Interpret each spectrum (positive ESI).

dict(title="F1", pepmass=432.2885, mz_values=[89.0615,133.0886,134.0930,177.1155,221.1429,415.2621,416.2661], intensity_values=[67.1,100.0,7.4,36.3,6.5,17.0,4.1], ion=["","","","","","C24H35N2O4+ (NH3 lost)",""])
Interpretation: Ion formula probably C24H38N3O4+. This scan alone may not settle the call. RT = 3.0 min

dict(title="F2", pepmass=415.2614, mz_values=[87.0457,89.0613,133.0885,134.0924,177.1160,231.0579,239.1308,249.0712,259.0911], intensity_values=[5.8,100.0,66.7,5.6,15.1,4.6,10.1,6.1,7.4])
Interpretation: Small ions: 89.0613 C4H9O2+, 87.0457 C4H7O2+. RT = 3.0 min

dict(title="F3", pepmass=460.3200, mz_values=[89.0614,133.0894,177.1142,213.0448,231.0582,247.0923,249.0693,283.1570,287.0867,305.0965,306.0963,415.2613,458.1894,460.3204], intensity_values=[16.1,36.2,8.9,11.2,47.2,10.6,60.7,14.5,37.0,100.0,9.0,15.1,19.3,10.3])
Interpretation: Mass differences fit C2H7N to 415.2613. Small ions: 89.0614 C4H9O2+. RT = 3.0 min

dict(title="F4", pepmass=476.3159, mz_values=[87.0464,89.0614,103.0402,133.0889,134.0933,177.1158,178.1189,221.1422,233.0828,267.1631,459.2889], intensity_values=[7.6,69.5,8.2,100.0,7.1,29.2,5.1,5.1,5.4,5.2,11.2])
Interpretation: Mass differences fit NH3 to 459.2889. Small ions: 89.0614 C4H9O2+. RT = 3.1 min

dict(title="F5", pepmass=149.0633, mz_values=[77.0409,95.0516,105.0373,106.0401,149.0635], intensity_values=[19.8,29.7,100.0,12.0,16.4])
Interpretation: Tentative formulas, best first: C6H13O2S+ (57% of fragment height). RT = 3.2 min

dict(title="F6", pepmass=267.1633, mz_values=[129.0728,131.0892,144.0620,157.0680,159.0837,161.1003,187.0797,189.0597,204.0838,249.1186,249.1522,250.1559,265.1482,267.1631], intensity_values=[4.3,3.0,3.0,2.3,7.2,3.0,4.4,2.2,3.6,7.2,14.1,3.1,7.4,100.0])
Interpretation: Mass differences fit H2O to 249.1522. Tentative formulas, best first: C12H27O4S+ (55% of fragment height). RT = 3.3 min

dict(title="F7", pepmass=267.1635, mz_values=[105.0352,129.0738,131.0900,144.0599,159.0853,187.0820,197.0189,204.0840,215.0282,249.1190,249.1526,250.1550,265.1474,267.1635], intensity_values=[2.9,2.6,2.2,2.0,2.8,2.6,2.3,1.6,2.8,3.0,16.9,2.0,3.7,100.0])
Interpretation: Mass differences fit H2O to 249.1526. Tentative formulas, best first: C12H27O4S+ (62% of fragment height). RT = 3.3 min

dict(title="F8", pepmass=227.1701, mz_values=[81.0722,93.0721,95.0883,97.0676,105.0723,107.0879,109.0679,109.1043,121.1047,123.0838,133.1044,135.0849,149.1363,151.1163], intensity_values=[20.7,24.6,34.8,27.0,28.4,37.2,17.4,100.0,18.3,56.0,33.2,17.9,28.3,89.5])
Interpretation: Unknown. RT = 3.4 min

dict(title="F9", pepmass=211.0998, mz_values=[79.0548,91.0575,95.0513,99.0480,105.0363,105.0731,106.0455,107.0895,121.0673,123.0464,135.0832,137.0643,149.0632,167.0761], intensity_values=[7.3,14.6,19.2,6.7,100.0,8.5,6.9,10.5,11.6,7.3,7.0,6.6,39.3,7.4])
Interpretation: Tentative formulas, best first: C8H19O4S+ (67% of fragment height). RT = 3.5 min

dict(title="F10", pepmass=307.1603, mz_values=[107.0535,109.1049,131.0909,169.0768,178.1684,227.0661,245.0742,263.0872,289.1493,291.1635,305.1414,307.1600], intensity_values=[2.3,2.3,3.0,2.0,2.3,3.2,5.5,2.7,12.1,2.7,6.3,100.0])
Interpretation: Mass differences fit H2O to 289.1493. Tentative formulas, best first: C15H23N4OS+ (58% of fragment height). RT = 3.6 min

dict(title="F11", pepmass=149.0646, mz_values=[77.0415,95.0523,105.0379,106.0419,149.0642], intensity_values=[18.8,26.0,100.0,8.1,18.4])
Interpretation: Tentative formulas, best first: C6H13O2S+ (64% of fragment height). RT = 3.7 min

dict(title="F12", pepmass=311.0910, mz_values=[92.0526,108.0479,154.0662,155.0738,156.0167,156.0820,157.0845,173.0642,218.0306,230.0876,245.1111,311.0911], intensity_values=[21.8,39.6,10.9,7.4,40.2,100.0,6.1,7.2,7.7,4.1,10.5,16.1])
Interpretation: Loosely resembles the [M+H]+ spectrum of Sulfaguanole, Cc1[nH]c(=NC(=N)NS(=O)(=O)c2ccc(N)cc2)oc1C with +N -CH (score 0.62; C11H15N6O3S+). RT = 3.9 min

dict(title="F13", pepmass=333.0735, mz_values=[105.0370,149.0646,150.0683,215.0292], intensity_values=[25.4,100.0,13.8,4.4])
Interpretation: Tentative formulas, best first: C16H17N2O2S2+ (97% of fragment height). RT = 3.9 min

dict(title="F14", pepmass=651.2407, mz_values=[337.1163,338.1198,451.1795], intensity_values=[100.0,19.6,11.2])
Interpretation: Ion formula probably C34H36N4NaO8+. RT = 4.0 min

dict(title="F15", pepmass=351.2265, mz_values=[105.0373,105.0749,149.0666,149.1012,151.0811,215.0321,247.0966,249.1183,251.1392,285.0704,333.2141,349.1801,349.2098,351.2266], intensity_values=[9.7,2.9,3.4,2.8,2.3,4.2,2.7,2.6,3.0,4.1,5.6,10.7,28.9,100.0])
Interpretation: Mass differences fit H2O to 333.2141. RT = 4.0 min

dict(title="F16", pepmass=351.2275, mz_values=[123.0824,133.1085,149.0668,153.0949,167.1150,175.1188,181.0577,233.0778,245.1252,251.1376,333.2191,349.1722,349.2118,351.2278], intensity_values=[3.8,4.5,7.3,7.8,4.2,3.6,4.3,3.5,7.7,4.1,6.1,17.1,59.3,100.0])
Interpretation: Ion formula probably C19H31N2O4+. Another ion of the same compound would help confirm this. RT = 4.1 min

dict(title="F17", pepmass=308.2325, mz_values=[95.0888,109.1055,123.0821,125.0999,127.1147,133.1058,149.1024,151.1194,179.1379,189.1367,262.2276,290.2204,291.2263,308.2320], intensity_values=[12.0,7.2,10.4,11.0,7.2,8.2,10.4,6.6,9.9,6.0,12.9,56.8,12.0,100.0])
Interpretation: Mass differences fit H2O to 290.2204, CH2O2 to 262.2276. Tentative formulas, best first: C17H30N3O2+ (24% of fragment height). The first would be C17H29N3O2 as [M+H]+. Under C17H30N3O2+: fragments: 290.2204 C17H28N3O+, 262.2276 C16H28N3+, 123.0821 C8H11O+. RT = 4.3 min

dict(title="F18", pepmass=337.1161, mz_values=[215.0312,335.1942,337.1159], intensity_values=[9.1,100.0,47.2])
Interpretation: Ion formula probably C16H23ClNaO4+. Another ion of the same compound would help confirm this. Much of the strong signal is not assigned to this ion. RT = 4.3 min

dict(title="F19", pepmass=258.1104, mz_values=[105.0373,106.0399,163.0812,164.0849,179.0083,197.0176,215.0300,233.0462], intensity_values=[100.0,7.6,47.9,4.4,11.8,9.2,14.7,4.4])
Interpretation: Tentative formulas, best first: C13H15F3NO+ (56% of fragment height). RT = 4.5 min

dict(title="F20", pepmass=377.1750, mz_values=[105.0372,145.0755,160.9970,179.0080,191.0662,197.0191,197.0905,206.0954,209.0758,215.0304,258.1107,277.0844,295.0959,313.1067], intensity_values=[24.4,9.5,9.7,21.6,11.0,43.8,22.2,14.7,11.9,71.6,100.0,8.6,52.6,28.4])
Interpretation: Tentative formulas, best first: C16H29N2O6S+ (91% of fragment height). RT = 4.6 min

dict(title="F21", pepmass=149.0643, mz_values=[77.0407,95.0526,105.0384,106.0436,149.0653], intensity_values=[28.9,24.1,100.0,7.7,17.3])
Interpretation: Tentative formulas, best first: C6H13O2S+ (73% of fragment height). RT = 4.7 min

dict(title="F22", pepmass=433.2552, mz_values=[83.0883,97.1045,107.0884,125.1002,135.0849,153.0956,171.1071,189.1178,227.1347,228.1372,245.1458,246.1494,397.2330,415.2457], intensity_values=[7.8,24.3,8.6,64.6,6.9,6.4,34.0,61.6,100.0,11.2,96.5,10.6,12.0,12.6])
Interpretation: Mass differences fit H2O to 415.2457, 2 H2O to 397.2330. RT = 4.8 min

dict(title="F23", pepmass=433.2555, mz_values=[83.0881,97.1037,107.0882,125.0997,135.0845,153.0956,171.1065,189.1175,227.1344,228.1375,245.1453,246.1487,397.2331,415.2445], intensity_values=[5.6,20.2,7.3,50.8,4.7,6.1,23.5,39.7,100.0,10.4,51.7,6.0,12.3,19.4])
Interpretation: Mass differences fit H2O to 415.2445, 2 H2O to 397.2331. RT = 4.9 min

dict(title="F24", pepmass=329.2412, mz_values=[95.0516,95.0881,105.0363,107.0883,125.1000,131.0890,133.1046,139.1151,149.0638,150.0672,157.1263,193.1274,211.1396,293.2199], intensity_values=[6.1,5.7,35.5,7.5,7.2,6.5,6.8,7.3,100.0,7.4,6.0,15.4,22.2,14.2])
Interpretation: Ion formula probably C17H33N2O4+. The call may need more than this one scan. Much of the strong signal is not assigned to this ion. RT = 5.0 min

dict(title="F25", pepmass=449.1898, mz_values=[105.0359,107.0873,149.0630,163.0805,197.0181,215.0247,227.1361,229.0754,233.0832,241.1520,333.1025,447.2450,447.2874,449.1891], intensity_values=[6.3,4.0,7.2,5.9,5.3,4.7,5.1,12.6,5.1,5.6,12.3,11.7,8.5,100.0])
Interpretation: Small ions: 107.0873 C8H11+. RT = 5.1 min

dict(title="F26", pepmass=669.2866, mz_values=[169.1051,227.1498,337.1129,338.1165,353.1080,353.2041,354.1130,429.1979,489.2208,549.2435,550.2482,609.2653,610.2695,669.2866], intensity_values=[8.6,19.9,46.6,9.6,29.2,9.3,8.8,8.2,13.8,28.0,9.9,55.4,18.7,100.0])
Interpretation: Mass differences fit C2H4O2 to 609.2653, C6H12O6 to 489.2208. RT = 5.3 min

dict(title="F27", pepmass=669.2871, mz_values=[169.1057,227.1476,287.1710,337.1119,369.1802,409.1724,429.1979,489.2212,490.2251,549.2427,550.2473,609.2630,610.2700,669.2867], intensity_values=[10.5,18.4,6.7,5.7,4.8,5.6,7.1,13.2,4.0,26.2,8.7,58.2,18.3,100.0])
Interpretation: Mass differences fit C2H4O2 to 609.2630, C6H12O6 to 489.2212. RT = 5.3 min

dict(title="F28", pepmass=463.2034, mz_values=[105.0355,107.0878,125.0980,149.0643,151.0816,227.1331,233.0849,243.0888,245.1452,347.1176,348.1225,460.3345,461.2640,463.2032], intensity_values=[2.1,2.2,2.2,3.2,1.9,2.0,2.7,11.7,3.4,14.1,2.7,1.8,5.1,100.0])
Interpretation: Small ions: 125.0980 C8H13O+. RT = 5.4 min

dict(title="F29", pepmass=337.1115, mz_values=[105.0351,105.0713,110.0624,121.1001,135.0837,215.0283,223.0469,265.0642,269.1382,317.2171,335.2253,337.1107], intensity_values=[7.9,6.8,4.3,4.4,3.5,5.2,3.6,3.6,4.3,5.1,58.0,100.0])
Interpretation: Ion formula probably C20H17O5+. May be an in-source fragment. RT = 5.4 min

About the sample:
Organism or sample type: Homo sapiens
MS platform: maXis
Preparation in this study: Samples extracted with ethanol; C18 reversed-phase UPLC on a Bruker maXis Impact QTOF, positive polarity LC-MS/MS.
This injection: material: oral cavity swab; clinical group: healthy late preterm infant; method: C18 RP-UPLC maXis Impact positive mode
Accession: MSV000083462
